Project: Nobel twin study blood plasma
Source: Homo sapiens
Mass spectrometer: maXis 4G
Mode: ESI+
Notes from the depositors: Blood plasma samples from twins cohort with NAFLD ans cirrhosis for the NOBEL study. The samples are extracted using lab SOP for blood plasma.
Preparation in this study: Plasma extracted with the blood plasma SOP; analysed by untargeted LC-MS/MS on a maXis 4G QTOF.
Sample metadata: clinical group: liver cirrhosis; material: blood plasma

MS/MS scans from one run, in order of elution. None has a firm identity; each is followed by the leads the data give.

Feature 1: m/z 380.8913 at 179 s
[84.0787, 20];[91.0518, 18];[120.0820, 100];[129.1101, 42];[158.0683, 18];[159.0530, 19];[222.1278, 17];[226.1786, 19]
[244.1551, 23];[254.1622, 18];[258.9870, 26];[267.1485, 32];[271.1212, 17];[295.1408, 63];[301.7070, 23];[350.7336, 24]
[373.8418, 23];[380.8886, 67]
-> No confident match or formula.

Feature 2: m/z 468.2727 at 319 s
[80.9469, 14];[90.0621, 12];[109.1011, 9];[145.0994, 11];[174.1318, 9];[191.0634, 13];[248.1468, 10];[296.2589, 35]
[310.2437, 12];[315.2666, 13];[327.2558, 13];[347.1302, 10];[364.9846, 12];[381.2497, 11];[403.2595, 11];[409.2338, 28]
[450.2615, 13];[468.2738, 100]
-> Precursor loses H2O to 450.2615. Low-mass fragments fit 109.1011 C8H13+.

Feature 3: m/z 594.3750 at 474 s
[104.1042, 9];[184.0726, 100] (C5H15NO4P+);[185.0771, 13];[241.1320, 9];[265.1245, 8];[313.1548, 8] (C16H26O4P+);[318.2186, 8] (C16H33NO3P+);[319.2151, 10]
[384.8674, 9];[478.3217, 10];[526.9496, 8];[537.2048, 9];[562.7925, 8];[591.3716, 10];[591.4144, 27];[592.3584, 28]
[592.5749, 9];[594.3714, 40] (precursor)
-> Tentatively the lipid PC 21:1;O (C29H56NO9P, [M+H]+). This scan alone may not settle the call.

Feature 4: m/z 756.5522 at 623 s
[86.0957, 8] (C5H12N+);[125.0010, 6];[146.9811, 10];[184.0729, 100] (C5H15NO4P+);[185.0752, 4];[571.4650, 3];[572.4684, 3];[695.4707, 3]
[754.5341, 17];[756.5591, 11] (precursor)
-> C42H79NO8P+; most likely C42H78NO8P as [M+H]+. No structure assigned. Likely class: Glycerophospholipids.

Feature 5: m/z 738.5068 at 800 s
[86.0963, 3];[107.9648, 3];[121.1010, 2];[125.0005, 6];[129.1266, 2];[164.0115, 2];[184.0732, 100];[185.0755, 4]
[190.1522, 2];[369.3482, 2];[512.3101, 2];[535.5182, 2];[597.4915, 3];[601.5149, 10] (C37H70NaO4+ (C2H4NO4P lost));[734.6000, 2];[735.4566, 2]
[735.5679, 3];[738.5042, 9] (precursor)
-> Ion formula probably C39H74NNaO8P+. Likely class: Glycerophospholipids.

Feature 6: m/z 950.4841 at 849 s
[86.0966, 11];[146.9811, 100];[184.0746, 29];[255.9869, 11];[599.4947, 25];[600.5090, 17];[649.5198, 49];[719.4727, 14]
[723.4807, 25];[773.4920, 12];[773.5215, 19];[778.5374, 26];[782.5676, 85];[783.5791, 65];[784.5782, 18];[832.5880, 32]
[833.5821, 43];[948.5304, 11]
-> Low-mass fragments fit 86.0966 C5H12N+.
